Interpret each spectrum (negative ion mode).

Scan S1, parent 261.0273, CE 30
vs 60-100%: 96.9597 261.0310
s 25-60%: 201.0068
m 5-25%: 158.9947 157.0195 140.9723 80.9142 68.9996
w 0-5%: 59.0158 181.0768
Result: Neutral losses: C2H4O2 to 201.0068. Tentative formulas, best first: C6H13O9S- (42% of fragment height). Observed at 202 s.

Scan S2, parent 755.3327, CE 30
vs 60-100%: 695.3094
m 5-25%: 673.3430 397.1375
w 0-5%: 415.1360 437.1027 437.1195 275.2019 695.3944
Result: Neutral losses: C2H4O2 to 695.3094. Tentative formulas, best first: C46H47N2O8- (94% of fragment height). Observed at 204 s.

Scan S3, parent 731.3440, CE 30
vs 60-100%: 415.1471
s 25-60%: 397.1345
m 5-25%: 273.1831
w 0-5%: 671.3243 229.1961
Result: Best ion formula, uncertain: C35H55O16-. Confidence 0.65. Observed at 206 s.
Fragment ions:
- 397.1345 C15H25O12-
- 415.1471 C15H27O13-

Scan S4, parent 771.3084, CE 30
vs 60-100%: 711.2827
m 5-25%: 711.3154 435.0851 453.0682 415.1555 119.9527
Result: Best ion formula, uncertain: C36H51O18-. Another ion of the same compound would help confirm this. Confidence 0.66. Observed at 206 s.
Fragment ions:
- 415.1555 C26H23O5-
- 453.0682 C19H17O13-
- 711.2827 C34H47O16- (loss of C2H4O2)

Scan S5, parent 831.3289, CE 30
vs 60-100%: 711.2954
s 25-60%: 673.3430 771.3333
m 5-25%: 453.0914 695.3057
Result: Best ion formula, uncertain: C38H55O20-. A better scan would help confirm this. Much of the strong signal is not assigned to this ion. Observed at 206 s.

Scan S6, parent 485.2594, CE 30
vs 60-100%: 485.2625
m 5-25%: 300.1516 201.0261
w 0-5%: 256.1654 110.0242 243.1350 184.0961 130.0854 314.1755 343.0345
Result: Best ion formula, uncertain: C22H37N4O8-. Confidence 0.50. Observed at 210 s.
Fragment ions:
- 110.0242 C5H4NO2-
- 184.0961 C7H12N4O2-•
- 201.0261 C5H5N4O5-
- 243.1350 C11H19N2O4-
- 256.1654 C12H22N3O3-
- 314.1755 C19H24NO3-
- 485.2625 C22H37N4O8- (precursor)

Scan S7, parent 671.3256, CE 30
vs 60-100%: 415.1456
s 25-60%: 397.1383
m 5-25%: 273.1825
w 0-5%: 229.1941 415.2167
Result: Best ion formula, uncertain: C33H51O14-. Observed at 210 s.
Fragment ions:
- 415.1456 C15H27O13-

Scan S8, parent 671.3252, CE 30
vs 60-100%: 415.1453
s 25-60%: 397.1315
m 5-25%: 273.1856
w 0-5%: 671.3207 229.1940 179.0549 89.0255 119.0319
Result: Best ion formula, uncertain: C33H51O14-. Observed at 211 s.
Fragment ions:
- 273.1856 C18H25O2-
- 415.1453 C15H27O13-
- 671.3207 C33H51O14- (precursor)

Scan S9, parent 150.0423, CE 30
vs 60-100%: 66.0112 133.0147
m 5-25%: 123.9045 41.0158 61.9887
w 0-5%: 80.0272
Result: [M-H]- of C5H5N5O; best candidate, uncertain: guanine, Nc1nc(O)c2[nH]cnc2n1. Confidence 0.68. Observed at 217 s.
Structure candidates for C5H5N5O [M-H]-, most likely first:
- guanine, Nc1nc(O)c2[nH]cnc2n1: 0.68
- 6-amino-9H-purin-1-ium-1-olate, Nc1c2nc[nH]c2nc[n+]1[O-]: 0.04
- something else: 0.28

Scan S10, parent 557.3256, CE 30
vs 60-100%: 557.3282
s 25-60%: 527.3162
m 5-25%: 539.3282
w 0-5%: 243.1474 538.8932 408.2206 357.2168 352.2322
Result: Likely formula C25H46N6O8 ([M-H]-, ion C25H45N6O8-). A better scan would help confirm this. Confidence 0.75. Observed at 220 s.
Fragment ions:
- 527.3162 C24H43N6O7- (loss of CH2O)
- 557.3282 C25H45N6O8- (precursor)

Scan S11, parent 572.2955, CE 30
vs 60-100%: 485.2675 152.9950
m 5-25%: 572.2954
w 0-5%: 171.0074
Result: Tentatively the lipid LPS 20:1 (C26H50NO9P, [M+Na-2H]-). Another ion of the same compound would help confirm this. Confidence 0.80. Observed at 220 s.

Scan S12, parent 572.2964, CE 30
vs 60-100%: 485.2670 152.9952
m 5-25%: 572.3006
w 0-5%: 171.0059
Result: Tentatively the lipid LPS 20:1 (C26H50NO9P, [M+Na-2H]-). Another ion of the same compound would help confirm this. Confidence 0.82. Observed at 221 s.

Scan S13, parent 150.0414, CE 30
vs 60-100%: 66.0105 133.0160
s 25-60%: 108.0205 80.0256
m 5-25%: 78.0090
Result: [M-H]- of C5H5N5O; best candidate, uncertain: guanine, Nc1nc(O)c2[nH]cnc2n1. Likely class: Imidazopyrimidines. Confidence 0.54. Observed at 221 s.
Structure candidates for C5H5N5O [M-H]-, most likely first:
- guanine, Nc1nc(O)c2[nH]cnc2n1: 0.54
- 6-amino-1,4-dihydroimidazo[4,5-b]pyrazin-5-one, Nc1nc2[nH]cnc2[nH]c1=O: 0.04
- 6-amino-9H-purin-1-ium-1-olate, Nc1c2nc[nH]c2nc[n+]1[O-]: 0.03
- something else: 0.39
Fragment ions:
- 78.0090 C3N3- (loss of C2H4N2O)
- 80.0256 C3H2N3- (loss of C2H2N2O)
- 108.0205 C4H2N3O- (loss of CH2N2)

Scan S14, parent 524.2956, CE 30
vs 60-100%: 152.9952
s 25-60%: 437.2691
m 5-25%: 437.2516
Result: Probably LPS 18:0, C24H48NO9P, as [M-H]-. Confidence 0.72. Observed at 221 s.
Fragment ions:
- 152.9952 C3H6O5P-
- 437.2691 C21H42O7P- (loss of C3H5NO2)

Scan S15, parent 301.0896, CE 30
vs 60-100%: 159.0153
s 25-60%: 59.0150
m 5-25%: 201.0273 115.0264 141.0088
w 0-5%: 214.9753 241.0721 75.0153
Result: Best ion formula, uncertain: C13H17O8-. A better scan would help confirm this. Confidence 0.79. The spectrum may be mixed. Observed at 222 s.
Fragment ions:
- 159.0153 C2H7O8-

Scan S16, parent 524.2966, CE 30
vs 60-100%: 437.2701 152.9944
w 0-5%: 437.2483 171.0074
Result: Tentatively the lipid LPS 18:0 (C24H48NO9P, [M-H]-). Observed at 222 s.

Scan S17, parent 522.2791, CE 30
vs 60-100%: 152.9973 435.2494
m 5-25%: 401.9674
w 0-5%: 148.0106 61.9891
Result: Probably LPS 18:1, C24H46NO9P, as [M-H]-. Confidence 0.82. Observed at 223 s.
Fragment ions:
- 435.2494 C21H40O7P- (loss of C3H5NO2)

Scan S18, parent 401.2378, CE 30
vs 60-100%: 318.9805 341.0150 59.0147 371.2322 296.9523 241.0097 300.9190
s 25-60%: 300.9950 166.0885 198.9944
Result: Low-mass fragments fit 59.0147 C2H3O2-. Observed at 224 s.

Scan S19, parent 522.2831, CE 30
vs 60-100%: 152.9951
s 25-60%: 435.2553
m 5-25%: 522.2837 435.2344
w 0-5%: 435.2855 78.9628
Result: Probably LPS 18:1, C24H46NO9P, as [M-H]-. Confidence 0.72. Observed at 225 s.
Fragment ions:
- 152.9951 C3H6O5P-
- 522.2837 C24H45NO9P- (precursor)

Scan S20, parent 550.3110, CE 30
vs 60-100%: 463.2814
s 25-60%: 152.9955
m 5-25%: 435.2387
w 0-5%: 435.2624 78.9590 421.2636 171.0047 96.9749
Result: Likely formula C26H50NO9P ([M-H]-, ion C26H49NO9P-). Likely class: Glycerophospholipids. Confidence 0.96. Observed at 225 s.
Fragment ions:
- 152.9955 C3H6O5P-
- 463.2814 C23H44O7P- (loss of C3H5NO2)

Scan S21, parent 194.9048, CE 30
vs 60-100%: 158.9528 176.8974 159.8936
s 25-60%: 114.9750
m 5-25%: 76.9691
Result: Reads as inorganic or metal-containing ion. A better scan would help confirm this. Confidence 0.78. Observed at 226 s.

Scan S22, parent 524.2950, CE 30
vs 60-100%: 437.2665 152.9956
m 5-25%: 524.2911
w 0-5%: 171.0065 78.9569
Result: Tentatively the lipid LPS 18:0 (C24H48NO9P, [M-H]-). Confidence 0.55. Observed at 226 s.
Fragment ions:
- 152.9956 C3H6O5P-
- 437.2665 C21H42O7P- (loss of C3H5NO2)

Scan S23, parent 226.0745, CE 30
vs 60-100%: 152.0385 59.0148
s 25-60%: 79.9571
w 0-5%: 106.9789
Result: Tentative formulas, best first: C7H16NO5S- (90% of fragment height). If right, neutral C7H17NO5S, [M-H]-. Under C7H16NO5S-: main product ions: 152.0385 C4H10NO3S-, 59.0148 C2H3O2-. Observed at 226 s.

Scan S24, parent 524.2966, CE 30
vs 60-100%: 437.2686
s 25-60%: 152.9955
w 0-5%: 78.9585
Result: Probably LPS 18:0, C24H48NO9P, as [M-H]-. Confidence 0.72. Observed at 226 s.
Fragment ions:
- 152.9955 C3H6O5P-
- 437.2686 C21H42O7P- (loss of C3H5NO2)

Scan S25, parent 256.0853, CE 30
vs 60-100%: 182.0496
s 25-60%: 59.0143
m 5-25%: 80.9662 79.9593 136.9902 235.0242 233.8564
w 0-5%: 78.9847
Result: Tentative formulas, best first: C8H18NO6S- (76% of fragment height). If right, neutral C8H19NO6S, [M-H]-. Under C8H18NO6S-: main product ions: 182.0496 C5H12NO4S-, 136.9902 C3H5O4S-, 80.9662 HO3S-, 78.9847 CH3O2S-, 59.0143 C2H3O2-. Observed at 227 s.

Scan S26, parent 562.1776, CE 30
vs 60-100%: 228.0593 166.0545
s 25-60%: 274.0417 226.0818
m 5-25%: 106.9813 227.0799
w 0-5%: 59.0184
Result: Tentative formulas, best first: C22H33N3O12P- (96% of fragment height). Observed at 227 s.

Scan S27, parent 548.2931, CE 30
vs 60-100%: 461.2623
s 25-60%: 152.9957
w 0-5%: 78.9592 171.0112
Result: Best ion formula, uncertain: C26H47NO9P-. Observed at 228 s.

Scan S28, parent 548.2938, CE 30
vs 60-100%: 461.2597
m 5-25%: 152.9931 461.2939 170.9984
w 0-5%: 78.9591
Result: Best ion formula, uncertain: C26H47NO9P-. Observed at 228 s.

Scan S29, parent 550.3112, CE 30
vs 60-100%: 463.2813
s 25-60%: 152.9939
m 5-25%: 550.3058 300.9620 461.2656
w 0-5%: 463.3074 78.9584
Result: Likely formula C26H50NO9P ([M-H]-, ion C26H49NO9P-). Likely class: Glycerophospholipids. Confidence 0.97. Observed at 228 s.
Fragment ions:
- 461.2656 C23H42O7P- (loss of C3H7NO2)
- 463.2813 C23H44O7P- (loss of C3H5NO2)

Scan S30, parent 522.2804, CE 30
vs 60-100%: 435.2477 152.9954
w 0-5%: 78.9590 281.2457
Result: Composition C24H45NO9P-; not identified further. Observed at 230 s.

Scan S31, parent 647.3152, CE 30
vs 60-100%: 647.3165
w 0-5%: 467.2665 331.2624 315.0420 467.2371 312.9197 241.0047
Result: Composition C31H52O12P-; not identified further. Likely class: Glycerophospholipids. A better scan would help confirm this. Confidence 0.97. Observed at 231 s.
Fragment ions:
- 315.0420 C16H12O5P-
- 331.2624 C22H35O2-
- 467.2371 C28H36O4P-
- 467.2665 C25H39O8-
- 647.3165 C31H52O12P- (precursor)

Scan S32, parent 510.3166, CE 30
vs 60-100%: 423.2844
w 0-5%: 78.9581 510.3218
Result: Best ion formula, uncertain: C24H49NO8P-. Observed at 231 s.

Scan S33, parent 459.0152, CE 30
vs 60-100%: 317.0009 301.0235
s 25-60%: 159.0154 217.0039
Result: Reads as inorganic or metal-containing ion. A better scan would help confirm this. Confidence 0.77. Observed at 233 s.

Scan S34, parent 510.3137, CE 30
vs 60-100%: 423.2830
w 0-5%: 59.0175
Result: Best ion formula, uncertain: C24H47NO8P-. The selected precursor is its M+2 isotope peak. Observed at 236 s.

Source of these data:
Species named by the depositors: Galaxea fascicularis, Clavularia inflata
Instrument: ABI Sciex 6600 TripleTOF
Preparation in this study: Frozen holobiont ground, extracted with methanol/acetonitrile/water (2:2:1), dried, reconstituted in acetonitrile/water; HILIC (BEH Amide) LC-MS/MS on TripleTOF 6600, IDA, positive and negative modes.
Sample metadata: treatment: control (27 °C); method: HILIC, negative mode; time: 72 h; material: whole coral holobiont; chromatography: HILIC; ACQUITY UPLC BEH Amide (100 x 2.1mm,1.7um)
Title: Lineage-Specific Thermal Tolerance Mechanisms in Stony and Soft Corals: Insights from Photophysiology and Metabolomics
